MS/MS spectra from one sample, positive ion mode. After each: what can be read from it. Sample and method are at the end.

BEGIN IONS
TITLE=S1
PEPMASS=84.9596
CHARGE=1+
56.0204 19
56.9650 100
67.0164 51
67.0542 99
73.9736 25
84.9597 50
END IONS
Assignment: Precursor loses CO to 56.9650. tR 0.6 min.

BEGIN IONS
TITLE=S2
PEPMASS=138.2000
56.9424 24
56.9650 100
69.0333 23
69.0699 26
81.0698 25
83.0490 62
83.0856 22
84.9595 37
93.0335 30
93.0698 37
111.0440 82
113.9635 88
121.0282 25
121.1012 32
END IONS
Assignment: Unassigned. tR 0.7 min.

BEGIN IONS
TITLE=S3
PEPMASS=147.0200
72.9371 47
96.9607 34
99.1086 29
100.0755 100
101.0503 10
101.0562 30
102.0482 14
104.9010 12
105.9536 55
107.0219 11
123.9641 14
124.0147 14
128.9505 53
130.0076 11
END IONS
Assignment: Reads as inorganic or metal-containing ion. A better scan would help confirm this. tR 0.7 min.

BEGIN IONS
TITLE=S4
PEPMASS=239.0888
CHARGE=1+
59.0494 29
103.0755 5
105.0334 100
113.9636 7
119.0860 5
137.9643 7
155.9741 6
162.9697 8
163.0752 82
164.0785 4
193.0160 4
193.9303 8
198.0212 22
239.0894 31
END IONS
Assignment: [M+Na]+ of C10H16O5; best candidate, uncertain: Lactone G (AA-DEG), O=C1CCCCC(=O)OCCOCCO1. This ion alone may not settle the call. tR 0.7 min.

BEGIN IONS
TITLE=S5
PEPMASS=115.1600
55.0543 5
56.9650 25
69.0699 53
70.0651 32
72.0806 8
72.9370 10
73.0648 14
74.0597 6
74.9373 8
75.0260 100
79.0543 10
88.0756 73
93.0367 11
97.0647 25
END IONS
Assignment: No annotation. tR 0.7 min.

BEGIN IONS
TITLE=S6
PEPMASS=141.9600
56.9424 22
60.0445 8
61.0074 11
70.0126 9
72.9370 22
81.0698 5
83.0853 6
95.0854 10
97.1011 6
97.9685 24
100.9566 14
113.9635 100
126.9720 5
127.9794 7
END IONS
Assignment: No confident match or formula. tR 0.7 min.

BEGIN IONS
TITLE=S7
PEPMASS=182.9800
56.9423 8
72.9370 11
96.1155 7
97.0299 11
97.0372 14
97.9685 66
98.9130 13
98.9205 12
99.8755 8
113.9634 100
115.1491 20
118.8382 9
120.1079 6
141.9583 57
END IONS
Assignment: Reads as inorganic or metal-containing ion. tR 0.7 min.

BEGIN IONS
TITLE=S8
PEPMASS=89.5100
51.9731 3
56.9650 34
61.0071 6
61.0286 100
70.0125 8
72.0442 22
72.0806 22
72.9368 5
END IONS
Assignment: No confident match or formula. tR 0.7 min.

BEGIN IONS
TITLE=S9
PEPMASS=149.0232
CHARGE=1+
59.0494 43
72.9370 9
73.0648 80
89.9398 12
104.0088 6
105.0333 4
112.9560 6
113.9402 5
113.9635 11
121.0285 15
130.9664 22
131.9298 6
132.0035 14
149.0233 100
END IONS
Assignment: Precursor loses CO to 121.0285. Ion formula probably C8H5O3+. This spectrum alone may not be enough to confirm it. Much of the strong signal is not assigned to this ion. tR 0.7 min.

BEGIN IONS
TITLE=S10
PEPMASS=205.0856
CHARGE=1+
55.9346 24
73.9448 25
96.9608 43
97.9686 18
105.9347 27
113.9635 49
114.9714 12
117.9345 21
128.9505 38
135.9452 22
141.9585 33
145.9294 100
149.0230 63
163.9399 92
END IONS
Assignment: Precursor loses C4H8 to 149.0230. Ion formula probably C12H13O3+. Much of the strong signal is not assigned to this ion. tR 0.7 min.

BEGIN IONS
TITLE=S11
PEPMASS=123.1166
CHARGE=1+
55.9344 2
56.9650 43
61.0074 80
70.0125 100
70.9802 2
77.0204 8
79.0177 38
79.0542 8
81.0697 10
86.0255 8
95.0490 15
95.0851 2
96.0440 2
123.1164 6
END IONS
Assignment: Precursor loses C3H6 to 81.0697. Ion formula probably C9H15+. This spectrum alone may not be enough to confirm it. Much of the strong signal is not assigned to this ion. tR 0.8 min.

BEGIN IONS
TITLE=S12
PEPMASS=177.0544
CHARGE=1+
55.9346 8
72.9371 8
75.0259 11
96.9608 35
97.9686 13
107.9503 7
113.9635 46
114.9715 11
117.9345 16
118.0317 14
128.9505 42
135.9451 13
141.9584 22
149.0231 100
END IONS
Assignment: Precursor loses C2H4 to 149.0231. [M+H-H2O]+ of C10H10O4; best candidate, uncertain: Monoethyl phthalate, CCOC(=O)c1ccccc1C(=O)O. Much of the strong signal is not assigned to this ion. tR 0.8 min.

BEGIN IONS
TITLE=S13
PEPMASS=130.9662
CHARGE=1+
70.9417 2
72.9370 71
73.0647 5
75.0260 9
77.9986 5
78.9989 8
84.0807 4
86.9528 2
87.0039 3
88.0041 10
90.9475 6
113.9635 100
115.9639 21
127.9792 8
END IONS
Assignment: Probably not a sample metabolite as such: iron adduct ion, FeC2H5NO2+. tR 0.8 min.

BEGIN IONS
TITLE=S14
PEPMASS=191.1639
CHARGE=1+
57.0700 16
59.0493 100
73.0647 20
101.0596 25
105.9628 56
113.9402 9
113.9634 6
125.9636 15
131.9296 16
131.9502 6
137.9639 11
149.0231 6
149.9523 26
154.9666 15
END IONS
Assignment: C10H23O3+; most likely C10H22O3 as [M+H]+. No structure assigned. tR 0.8 min.
Chance of each structure for C10H22O3 [M+H]+: 18% 1-(1-butoxypropan-2-yloxy)propan-2-ol, CCCCOCC(C)OCC(C)O; 5% 2-(2-butoxypropoxy)propan-1-ol, CCCCOC(C)COC(C)CO; 77% other

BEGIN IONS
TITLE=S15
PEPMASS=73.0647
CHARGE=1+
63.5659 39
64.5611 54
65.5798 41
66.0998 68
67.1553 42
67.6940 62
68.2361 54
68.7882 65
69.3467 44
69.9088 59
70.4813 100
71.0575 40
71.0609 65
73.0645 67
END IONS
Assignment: Ion formula probably C4H9O+. Possibly formed in the source. tR 0.8 min.

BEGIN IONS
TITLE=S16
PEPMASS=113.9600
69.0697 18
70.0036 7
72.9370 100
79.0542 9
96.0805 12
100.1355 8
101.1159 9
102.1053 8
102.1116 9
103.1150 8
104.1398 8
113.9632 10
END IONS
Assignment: Reads as inorganic or metal-containing ion. A better scan would help confirm this. tR 0.8 min.

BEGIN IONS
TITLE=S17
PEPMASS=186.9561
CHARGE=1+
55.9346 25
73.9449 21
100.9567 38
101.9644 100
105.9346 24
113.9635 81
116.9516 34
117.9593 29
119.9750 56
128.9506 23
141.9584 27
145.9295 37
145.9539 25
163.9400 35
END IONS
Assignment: Reads as inorganic or metal-containing ion. tR 0.8 min.

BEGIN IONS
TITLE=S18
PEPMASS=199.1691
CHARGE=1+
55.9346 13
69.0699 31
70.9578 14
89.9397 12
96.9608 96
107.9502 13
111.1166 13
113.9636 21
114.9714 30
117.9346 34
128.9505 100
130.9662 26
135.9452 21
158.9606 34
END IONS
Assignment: Ion formula probably C12H23O2+. Much of the strong signal is not assigned to this ion. tR 0.8 min.

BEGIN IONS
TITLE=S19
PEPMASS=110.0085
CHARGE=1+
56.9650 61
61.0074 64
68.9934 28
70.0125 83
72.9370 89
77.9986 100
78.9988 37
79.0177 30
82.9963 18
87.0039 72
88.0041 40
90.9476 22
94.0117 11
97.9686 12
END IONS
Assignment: Unassigned. tR 0.8 min.

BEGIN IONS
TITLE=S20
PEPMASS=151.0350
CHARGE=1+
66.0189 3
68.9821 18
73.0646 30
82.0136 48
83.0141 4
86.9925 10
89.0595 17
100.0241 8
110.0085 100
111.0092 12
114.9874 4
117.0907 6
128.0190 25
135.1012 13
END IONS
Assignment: Candidate ion formulas, none certain: C3H7N2O5+ (score 0.11, explains 28%). tR 0.8 min.

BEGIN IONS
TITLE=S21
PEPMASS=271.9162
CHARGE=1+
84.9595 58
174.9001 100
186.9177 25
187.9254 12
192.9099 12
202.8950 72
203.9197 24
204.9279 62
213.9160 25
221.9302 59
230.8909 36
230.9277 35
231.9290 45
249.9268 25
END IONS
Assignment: Reads as inorganic or metal-containing ion. A better scan would help confirm this. tR 0.9 min.

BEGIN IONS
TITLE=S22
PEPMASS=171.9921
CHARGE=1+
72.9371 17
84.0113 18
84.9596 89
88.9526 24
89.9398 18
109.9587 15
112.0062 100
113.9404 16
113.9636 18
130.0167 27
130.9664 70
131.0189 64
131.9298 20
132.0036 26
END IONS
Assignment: Reads as inorganic or metal-containing ion. tR 0.9 min.

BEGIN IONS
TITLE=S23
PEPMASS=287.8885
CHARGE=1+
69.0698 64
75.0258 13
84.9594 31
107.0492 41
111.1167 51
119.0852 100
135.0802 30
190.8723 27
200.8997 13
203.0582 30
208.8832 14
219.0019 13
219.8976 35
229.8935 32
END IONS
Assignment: Reads as inorganic or metal-containing ion. A better scan would help confirm this. tR 0.9 min.

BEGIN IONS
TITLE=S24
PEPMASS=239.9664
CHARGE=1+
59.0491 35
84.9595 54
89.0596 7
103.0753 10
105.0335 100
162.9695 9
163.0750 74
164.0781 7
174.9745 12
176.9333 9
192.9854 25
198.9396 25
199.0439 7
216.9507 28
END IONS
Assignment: Reads as inorganic or metal-containing ion. A better scan would help confirm this. tR 0.9 min.

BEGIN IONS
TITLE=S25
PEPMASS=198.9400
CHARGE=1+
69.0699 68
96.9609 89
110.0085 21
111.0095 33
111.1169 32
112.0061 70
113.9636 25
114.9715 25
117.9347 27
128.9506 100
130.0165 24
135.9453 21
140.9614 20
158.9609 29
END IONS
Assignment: No confident match or formula. tR 0.9 min.

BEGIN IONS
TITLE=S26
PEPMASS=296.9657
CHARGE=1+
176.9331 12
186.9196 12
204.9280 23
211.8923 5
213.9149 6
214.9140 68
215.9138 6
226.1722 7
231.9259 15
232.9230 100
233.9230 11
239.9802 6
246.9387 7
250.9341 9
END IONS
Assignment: Reads as inorganic or metal-containing ion. tR 0.9 min.

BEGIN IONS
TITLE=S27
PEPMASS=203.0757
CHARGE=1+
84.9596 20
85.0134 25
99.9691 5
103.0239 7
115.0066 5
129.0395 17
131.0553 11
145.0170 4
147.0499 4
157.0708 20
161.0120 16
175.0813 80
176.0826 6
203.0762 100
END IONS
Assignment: Precursor loses CO to 175.0813, CH2O2 to 157.0708. tR 0.9 min.

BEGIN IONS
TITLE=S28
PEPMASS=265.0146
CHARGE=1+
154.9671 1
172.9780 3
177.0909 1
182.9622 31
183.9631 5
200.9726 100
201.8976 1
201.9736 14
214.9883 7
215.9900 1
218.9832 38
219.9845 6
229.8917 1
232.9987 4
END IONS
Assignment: Reads as inorganic or metal-containing ion. tR 0.9 min.

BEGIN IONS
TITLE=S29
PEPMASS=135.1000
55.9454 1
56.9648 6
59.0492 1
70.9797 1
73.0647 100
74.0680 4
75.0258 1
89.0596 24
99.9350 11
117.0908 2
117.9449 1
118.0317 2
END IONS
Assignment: C6H15O3+; most likely C6H14O3 as [M+H]+. No structure assigned. tR 0.9 min.
Chance of each structure for C6H14O3 [M+H]+: 22% 2-(2-Ethoxyethoxy)ethanol, CCOCCOCCO; 78% other

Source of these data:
Organisms in the study include: Bacteria, Fungi
MS platform: Q Exactive Plus
Method: reverse phase LC-MS/MS, Q Exactive Plus
Extract: 50% methanol soak
Material: wood shavings extract
Title: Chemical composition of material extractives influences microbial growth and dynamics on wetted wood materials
Tags: metabolomics, built environment, wood
MassIVE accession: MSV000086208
